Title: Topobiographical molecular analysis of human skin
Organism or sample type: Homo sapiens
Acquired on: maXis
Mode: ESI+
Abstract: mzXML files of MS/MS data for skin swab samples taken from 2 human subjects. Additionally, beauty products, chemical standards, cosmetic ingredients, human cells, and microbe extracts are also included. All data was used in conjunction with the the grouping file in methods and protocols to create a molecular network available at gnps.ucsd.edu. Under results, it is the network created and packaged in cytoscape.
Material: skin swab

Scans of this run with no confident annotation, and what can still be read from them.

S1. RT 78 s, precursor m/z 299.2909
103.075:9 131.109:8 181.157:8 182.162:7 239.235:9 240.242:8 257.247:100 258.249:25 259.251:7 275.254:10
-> Best ion formula, uncertain: C19H39O2+. Estimated probability 0.75.
Ranked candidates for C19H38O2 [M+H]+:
- Isopropyl palmitate, CCCCCCCCCCCCCCCC(=O)OC(C)C (0.18)
- Methyl stearate, CCCCCCCCCCCCCCCCCC(=O)OC (0.04)
- other (0.78)
Peak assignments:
- 103.075 = C5H11O2+
- 239.235 = C16H31O+ loss of C3H8O
- 257.247 = C16H33O2+ loss of C3H6

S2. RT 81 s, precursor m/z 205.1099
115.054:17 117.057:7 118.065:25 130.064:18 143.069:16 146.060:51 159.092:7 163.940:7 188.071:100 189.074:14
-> Likely calcium adduct ion: CaC6H19N3O2+. A better scan would help confirm this. Estimated probability 0.55.

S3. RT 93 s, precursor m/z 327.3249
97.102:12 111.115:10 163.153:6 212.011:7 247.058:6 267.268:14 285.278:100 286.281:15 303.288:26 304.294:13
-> Best ion formula, uncertain: C21H43O2+. Estimated probability 0.59.
Ranked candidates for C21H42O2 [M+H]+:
- propyl octadecanoate, CCCCCCCCCCCCCCCCCC(=O)OCCC (0.18)
- nonyl dodecanoate, CCCCCCCCCCCC(=O)OCCCCCCCCC (0.04)
- propan-2-yl octadecanoate, CCCCCCCCCCCCCCCCCC(=O)OC(C)C (0.04)
- other (0.74)
Peak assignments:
- 97.102 = C7H13+
- 111.115 = C8H15+
- 267.268 = C18H35O+ loss of C3H8O
- 285.278 = C18H37O2+ loss of C3H6

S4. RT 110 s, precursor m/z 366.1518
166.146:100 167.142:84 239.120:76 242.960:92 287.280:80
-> Best ion formula, uncertain: C16H25NNaO7+. This ion alone may not settle the call.

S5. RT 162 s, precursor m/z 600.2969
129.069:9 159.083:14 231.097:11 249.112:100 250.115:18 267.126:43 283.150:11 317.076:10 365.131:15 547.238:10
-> Best ion formula, uncertain: C29H46NO12+. A better scan would help confirm this. Estimated probability 0.76.
Peak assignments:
- 129.069 = C10H9+
- 249.112 = C14H17O4+
- 283.150 = C15H23O5+
- 317.076 = C20H13O4+

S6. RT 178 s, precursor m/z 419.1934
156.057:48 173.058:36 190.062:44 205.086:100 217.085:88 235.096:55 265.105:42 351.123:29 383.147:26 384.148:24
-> Reads as metal adduct ion. Estimated probability 0.56.

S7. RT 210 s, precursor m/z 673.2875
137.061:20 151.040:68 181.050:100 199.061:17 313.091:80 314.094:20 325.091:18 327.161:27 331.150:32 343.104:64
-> Best ion formula, uncertain: C35H45O13+. Estimated probability 0.58.
Ranked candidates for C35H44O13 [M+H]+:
- COc1cc(C(=O)OC2C(OCC3(C)CCCC4(C)C5=C(CCC34)C(=O)C3=C(C)C(=O)OC3C5)OC(CO)C(O)C2O)cc(OC)c1O (0.20)
- other (0.80)
Peak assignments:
- 137.061 = C8H9O2+
- 181.050 = C9H9O4+
- 199.061 = C9H11O5+
- 313.091 = C14H17O8+
- 325.091 = C15H17O8+
- 331.150 = C19H23O5+
- 343.104 = C15H19O9+

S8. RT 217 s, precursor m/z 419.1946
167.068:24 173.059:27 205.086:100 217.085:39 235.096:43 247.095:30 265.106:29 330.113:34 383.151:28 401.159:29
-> Reads as metal adduct ion. Estimated probability 0.56.
